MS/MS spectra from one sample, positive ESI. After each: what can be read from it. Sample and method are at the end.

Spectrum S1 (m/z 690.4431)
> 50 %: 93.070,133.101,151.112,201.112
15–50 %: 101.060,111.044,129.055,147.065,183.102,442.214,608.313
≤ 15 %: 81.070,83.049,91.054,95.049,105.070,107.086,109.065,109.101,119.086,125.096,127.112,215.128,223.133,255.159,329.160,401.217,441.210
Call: Best ion formula, uncertain: C35H64NO12+. Retention time: 10.3 min.

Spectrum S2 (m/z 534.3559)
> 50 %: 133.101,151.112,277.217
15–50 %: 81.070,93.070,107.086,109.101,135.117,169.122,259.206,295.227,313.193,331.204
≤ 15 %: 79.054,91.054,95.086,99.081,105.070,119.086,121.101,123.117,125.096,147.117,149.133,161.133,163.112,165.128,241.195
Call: By mass alone: 169.122 C10H17O2+, 151.112 C10H15O+, 135.117 C10H15+, 133.101 C10H13+, 109.101 C8H13+, 107.086 C8H11+, 93.070 C7H9+, 81.070 C6H9+. Candidate ion formulas, none certain: C27H53NO7P+, score 0.81. The first would be C27H52NO7P as [M+H]+. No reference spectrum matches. Retention time: 10.7 min.

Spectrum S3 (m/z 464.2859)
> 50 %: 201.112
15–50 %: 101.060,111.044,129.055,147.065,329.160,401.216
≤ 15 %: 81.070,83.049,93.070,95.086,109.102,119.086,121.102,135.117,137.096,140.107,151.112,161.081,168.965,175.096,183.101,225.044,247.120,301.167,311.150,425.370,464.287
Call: C22H42NO9+; most likely C22H38O9 as [M+NH4]+. No structure assigned. Retention time: 11.1 min.

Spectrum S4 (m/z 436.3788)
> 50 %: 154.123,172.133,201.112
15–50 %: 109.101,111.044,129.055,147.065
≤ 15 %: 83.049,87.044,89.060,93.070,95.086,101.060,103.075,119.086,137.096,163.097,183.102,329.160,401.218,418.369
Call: C27H50NO3+; most likely C27H49NO3 as [M+H]+. No structure assigned. Retention time: 11.5 min.

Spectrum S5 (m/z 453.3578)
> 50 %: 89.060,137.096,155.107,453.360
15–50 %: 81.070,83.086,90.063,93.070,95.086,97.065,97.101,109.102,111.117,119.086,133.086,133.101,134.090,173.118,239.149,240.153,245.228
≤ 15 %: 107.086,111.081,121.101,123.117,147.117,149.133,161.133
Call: Best ion formula, uncertain: C27H49O5+. Retention time: 11.4 min.

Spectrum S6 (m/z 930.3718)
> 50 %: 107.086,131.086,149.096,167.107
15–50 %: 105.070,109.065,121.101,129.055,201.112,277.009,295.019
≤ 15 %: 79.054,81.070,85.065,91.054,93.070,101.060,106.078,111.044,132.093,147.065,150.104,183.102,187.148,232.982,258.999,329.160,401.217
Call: By mass alone: 167.107 C10H15O2+, 149.096 C10H13O+, 131.086 C10H11+, 121.101 C9H13+, 111.044 C6H7O2+, 109.065 C7H9O+, 107.086 C8H11+, 105.070 C8H9+. No formula scored well. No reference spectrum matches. Retention time: 10.6 min.

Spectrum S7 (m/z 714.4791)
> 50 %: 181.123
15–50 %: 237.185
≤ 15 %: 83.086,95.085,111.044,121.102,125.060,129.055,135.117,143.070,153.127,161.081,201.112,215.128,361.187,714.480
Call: By mass alone: 161.081 C7H13O4+, 121.102 C9H13+, 83.086 C6H11+. Candidate ion formulas, none certain: C38H68NO11+, score 0.76. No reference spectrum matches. Retention time: 11.2 min.

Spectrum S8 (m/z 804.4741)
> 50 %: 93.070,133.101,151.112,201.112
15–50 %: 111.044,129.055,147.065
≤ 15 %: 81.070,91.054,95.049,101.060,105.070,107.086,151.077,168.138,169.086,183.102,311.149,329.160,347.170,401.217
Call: By mass alone: 151.112 C10H15O+, 133.101 C10H13+, 111.044 C6H7O2+, 107.086 C8H11+, 105.070 C8H9+, 101.060 C5H9O2+, 93.070 C7H9+, 91.054 C7H7+. No formula scored well. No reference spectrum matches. Retention time: 10.1 min.

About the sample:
Source given for the study: environmental samples
MS platform: Q Exactive
Study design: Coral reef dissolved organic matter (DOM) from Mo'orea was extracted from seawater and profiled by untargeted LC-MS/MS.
Method: Q Exactive LC-MS/MS, PPL extract
Setting: coral reef, Mo'orea
Material: seawater DOM (PPL extract)
Data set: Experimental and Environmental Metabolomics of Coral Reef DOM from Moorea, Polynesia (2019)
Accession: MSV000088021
